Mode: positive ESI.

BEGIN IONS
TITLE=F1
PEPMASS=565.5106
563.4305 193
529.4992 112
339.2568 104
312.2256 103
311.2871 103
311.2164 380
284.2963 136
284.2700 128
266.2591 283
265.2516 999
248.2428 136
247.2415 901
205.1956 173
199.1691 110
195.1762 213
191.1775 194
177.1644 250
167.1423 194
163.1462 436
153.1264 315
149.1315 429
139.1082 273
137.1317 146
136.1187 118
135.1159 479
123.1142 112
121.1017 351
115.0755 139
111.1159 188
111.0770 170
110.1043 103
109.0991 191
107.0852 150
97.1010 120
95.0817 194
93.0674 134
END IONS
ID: Fragments with one fitting formula: 167.1423 C11H19O+, 149.1315 C11H17+, 137.1317 C10H17+, 135.1159 C10H15+, 115.0755 C6H11O2+, 111.1159 C8H15+, 107.0852 C8H11+, 97.1010 C7H13+. Observed at 10.4 min.

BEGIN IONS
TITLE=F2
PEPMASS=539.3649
539.3694 287 C32H52NaO5+ precursor
537.4048 50
537.2849 125
536.2726 103
478.3341 34
399.1825 52
396.2591 351
395.2558 999 C24H36NaO3+
395.1884 37
395.1571 55
355.0576 32
349.1671 35
339.2479 57 C18H36NaO4+
312.2853 37
311.2928 74 C20H39O2+
311.2225 35
300.0646 38
285.0115 41
284.2982 56
283.2636 60
282.2770 90
256.2651 69
221.1468 32
153.0917 33
121.0999 51 C9H13+
95.0866 33
END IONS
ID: Ion C32H52NaO5+, likely [M+Na]+ of C32H52O5; structure open. Observed at 10.2 min.
Candidates for C32H52O5 [M+Na]+, with the chance of each: CCCCCCCC(=O)OC1CCC2(C)C(CCC3C2CC(=O)C2(C)C(C(C)CCC(=O)O)CCC32)C1 (in silico), p=15%; none of these, p=85%

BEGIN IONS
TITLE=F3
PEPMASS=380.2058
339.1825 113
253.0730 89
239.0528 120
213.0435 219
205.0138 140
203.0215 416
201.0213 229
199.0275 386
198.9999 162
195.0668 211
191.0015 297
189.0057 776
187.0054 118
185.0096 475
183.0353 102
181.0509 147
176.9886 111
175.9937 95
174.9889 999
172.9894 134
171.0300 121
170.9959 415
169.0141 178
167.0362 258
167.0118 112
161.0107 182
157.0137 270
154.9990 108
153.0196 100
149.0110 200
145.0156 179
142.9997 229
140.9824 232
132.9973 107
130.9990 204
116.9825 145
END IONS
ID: Reads as metal adduct ion. Observed at 10.2 min.

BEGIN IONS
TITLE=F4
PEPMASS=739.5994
383.3029 37
382.3012 198
381.2971 999
381.1841 33
341.3032 44 C21H41O3+
337.2708 70
306.2788 215
END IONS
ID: Tentative composition C42H84NaO8+. Observed at 10.4 min.

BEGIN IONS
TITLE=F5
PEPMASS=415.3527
274.2334 35
273.2194 113 C19H29O+
255.2098 114 C19H27+
205.1233 75
192.1104 62
191.1063 380 C12H15O2+
177.0905 95 C11H13O2+
173.0931 35
163.1091 35
161.1312 150 C12H17+
152.0773 74
151.0743 999 C9H11O2+
123.0803 63 C8H11O+
END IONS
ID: Tentative composition C28H47O2+. Likely class: Prenol lipids. Observed at 10.5 min.
Candidates for C28H46O2 [M+H]+, with the chance of each: CC(C)=CCCC(C)CCCC(C)CCCC1(C)CCc2cc(O)c(C)c(C)c2O1, p=14%; CC(C)=CCCC(C)CCCC(C)CCCC1(C)CCc2c(C)c(O)cc(C)c2O1, p=13%; none of these, p=73%

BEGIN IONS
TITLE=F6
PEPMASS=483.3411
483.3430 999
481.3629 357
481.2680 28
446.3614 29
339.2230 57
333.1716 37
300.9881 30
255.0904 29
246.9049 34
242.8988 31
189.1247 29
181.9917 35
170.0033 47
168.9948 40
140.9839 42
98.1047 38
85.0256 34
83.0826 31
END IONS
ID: Tentative composition C29H48NaO4+. This ion alone may not settle the call. Observed at 10.3 min.

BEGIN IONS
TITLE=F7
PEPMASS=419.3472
400.3338 62
255.2114 42
192.1106 31
191.1058 272 C12H15O2+
178.0940 88
177.0899 834 C11H13O2+
175.0749 30
164.0766 37
163.0743 171 C10H11O2+
150.0683 42
138.0633 102
137.0580 999
136.0509 101 C8H8O2+•
109.0641 61 C7H9O+
END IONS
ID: The ion is C27H47O3+. Likely class: Prenol lipids. Observed at 10.2 min.

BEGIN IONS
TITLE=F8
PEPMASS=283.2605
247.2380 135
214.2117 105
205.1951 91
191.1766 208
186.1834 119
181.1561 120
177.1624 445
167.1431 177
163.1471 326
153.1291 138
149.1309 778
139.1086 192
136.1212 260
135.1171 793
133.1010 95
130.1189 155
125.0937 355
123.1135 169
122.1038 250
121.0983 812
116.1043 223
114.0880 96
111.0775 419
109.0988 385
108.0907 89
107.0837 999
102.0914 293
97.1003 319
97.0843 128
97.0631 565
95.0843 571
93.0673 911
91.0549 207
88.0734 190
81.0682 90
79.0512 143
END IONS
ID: Fragments with one fitting formula: 97.1003 C7H13+, 95.0843 C7H11+. Observed at 10.2 min.

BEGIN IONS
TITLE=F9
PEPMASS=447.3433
429.3406 33
400.3229 35
331.2107 30
219.1382 32
206.1260 51
205.1214 170 C13H17O2+
203.1064 65 C13H15O2+
192.1103 37
191.1057 420 C12H15O2+
189.0921 31
187.1099 33
177.0922 133
175.1135 66
166.0929 65
165.0906 341 C10H13O2+
163.1095 47
152.0791 64
151.0746 999 C9H11O2+
150.0650 81
149.0957 59 C10H13O+
137.0965 36
95.0833 44
END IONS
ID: [M+H]+ of C28H46O4; a weak lead is 13'-Carboxy-gamma-tocopherol, Cc1c(O)cc2c(c1C)OC(C)(CCCC(C)CCCC(C)CCCC(C)C(=O)O)CC2 or something close to it. Likely class: Prenol lipids. Observed at 10.0 min.
Candidates for C28H46O4 [M+H]+, with the chance of each: 13'-Carboxy-gamma-tocopherol, Cc1c(O)cc2c(c1C)OC(C)(CCCC(C)CCCC(C)CCCC(C)C(=O)O)CC2, p=32%; CC1=C(C)C(=O)C(CCC(C)CCCC(C)CCCC(C)CCCC(C)C(=O)O)=CC1=O, p=11%; COc1cc(C)c2c(c1)CCC(C)(CCCC(C)CCCC(C)CCCC(C)C(=O)O)O2, p=3%; none of these, p=54%

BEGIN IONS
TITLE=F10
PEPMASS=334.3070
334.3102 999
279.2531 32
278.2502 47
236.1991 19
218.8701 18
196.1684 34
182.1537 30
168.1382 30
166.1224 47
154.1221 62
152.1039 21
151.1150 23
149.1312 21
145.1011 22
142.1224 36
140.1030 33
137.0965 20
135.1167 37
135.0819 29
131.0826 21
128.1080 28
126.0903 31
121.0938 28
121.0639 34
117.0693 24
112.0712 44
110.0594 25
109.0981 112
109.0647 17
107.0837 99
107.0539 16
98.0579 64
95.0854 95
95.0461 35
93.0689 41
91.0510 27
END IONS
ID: Fragments with one fitting formula: 142.1224 C8H16NO+, 117.0693 C9H9+, 109.0647 C7H9O+, 95.0854 C7H11+, 93.0689 C7H9+. Observed at 10.3 min.

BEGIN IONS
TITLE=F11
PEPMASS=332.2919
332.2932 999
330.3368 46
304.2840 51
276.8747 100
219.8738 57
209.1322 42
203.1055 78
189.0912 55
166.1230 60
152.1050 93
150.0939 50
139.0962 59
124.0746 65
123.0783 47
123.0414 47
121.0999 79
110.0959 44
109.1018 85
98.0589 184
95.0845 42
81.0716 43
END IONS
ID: Tentative composition C22H38NO+. Observed at 10.4 min.

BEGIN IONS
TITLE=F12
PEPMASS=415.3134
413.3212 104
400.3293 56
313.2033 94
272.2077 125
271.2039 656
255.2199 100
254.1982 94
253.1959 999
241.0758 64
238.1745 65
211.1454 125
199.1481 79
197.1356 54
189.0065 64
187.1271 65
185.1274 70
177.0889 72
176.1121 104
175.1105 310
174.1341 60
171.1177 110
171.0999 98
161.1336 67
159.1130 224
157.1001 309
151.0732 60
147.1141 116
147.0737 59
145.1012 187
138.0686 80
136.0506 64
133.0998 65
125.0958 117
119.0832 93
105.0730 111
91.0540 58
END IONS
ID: Fragments with one fitting formula: 174.1341 C6H16N5O+, 157.1001 C12H13+, 145.1012 C11H13+, 133.0998 C10H13+, 125.0958 C8H13O+, 91.0540 C7H7+. Observed at 10.0 min.

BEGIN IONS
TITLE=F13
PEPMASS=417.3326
417.3358 93 C27H45O3+ precursor
400.3367 80
274.2257 96
273.2212 962 C19H29O+
256.2134 138
255.2108 907 C19H27+
253.2018 55
227.1814 34
205.1298 37
201.1630 32
199.1492 34
191.1052 373 C12H15O2+
189.0078 39
187.0244 34
177.1243 38
177.0902 880 C11H13O2+
177.0645 70
176.0853 39
174.9716 37
173.1304 68
165.0890 33
164.0775 33
163.0738 130 C10H11O2+
162.1357 62
161.1314 500 C12H17+
159.1193 54
149.0562 52
147.1160 169 C11H15+
138.0636 97
137.0582 999 C8H9O2+
133.0977 31
131.0853 32
121.1072 33
119.0833 92
107.0854 38
105.0732 36
END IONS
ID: [M+H]+ of C27H44O3; a weak lead is Tigogenin, CC1CCC2(OC1)OC1CC3C4CCC5CC(O)CCC5(C)C4CCC3(C)C1C2C or something close to it. Likely class: Prenol lipids. A better scan would help confirm this. Observed at 10.2 min.
Candidates for C27H44O3 [M+H]+, with the chance of each: Tigogenin, CC1CCC2(OC1)OC1CC3C4CCC5CC(O)CCC5(C)C4CCC3(C)C1C2C, p=34%; CC1CCC2(OC1)OC1CC3C4CCC5CCC(O)CC5(C)C4CCC3(C)C1C2C, p=16%; CC1=C(CCC(C)CO)OC2CC3C4CCC5CC(O)CCC5(C)C4CCC3(C)C12, p=9%; CC1CCC2(OC1)OC1CC3C4CCC5CCCCC5(C)C4CC(O)C3(C)C1C2C, p=7%; CC1COC2(CC3C(CC4C5CCC6CC(O)CCC6(C)C5CCC34C)O2)C(C)C1, p=5%; none of these, p=29%

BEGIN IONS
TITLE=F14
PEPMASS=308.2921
308.2937 999 C20H38NO+ precursor
276.8775 31
253.2370 50
252.2306 225 C16H30NO+ (loss of C4H8)
235.2044 39 C16H27O+ (loss of C4H11N)
231.0966 32
219.8028 33
218.8641 46
184.2044 57 C12H26N+
182.1581 52
177.0865 36
168.1367 34 C10H18NO+
154.1200 72
152.1096 32
147.1200 29
145.0971 31
140.1165 30
126.0917 74 C7H12NO+
98.0575 34
95.0847 51 C7H11+
95.0488 79 C6H7O+
86.0629 36
END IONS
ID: A weak lead: FA 16:2 amide of isobutylamine, C20H37NO, [M+H]+. Observed at 10.0 min.

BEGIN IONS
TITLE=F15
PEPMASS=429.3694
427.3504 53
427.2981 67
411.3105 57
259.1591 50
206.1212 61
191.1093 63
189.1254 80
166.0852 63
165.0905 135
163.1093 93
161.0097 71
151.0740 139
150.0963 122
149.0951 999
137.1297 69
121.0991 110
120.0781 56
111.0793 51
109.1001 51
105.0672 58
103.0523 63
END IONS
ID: Fragments with one fitting formula: 109.1001 C8H13+. Ranked ion formulas (unconfirmed): C29H49O2+ 0.47. Observed at 10.2 min.

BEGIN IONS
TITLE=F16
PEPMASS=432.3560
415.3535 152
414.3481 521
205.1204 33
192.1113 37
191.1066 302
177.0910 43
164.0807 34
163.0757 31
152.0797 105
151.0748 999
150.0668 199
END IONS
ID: Precursor loses H2O to 414.3481. Ranked ion formulas (unconfirmed): C26H46N3O2+ 0.89; C24H51NO3P+ 0.10. The first would be C26H45N3O2 as [M+H]+. Under C26H46N3O2+: peaks explained: 414.3481 C26H44N3O+, 191.1066 C12H15O2+, 177.0910 C11H13O2+, 151.0748 C9H11O2+. Observed at 10.6 min.

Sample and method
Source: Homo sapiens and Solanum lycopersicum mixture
MS platform: maXis
This injection: serum percent: 50; material: mixture of human serum (NIST SRM 1950), human fecal extracts and tomato seedling extract; extract: 70/30 methanol/water, SPE Oasis HLB
Title: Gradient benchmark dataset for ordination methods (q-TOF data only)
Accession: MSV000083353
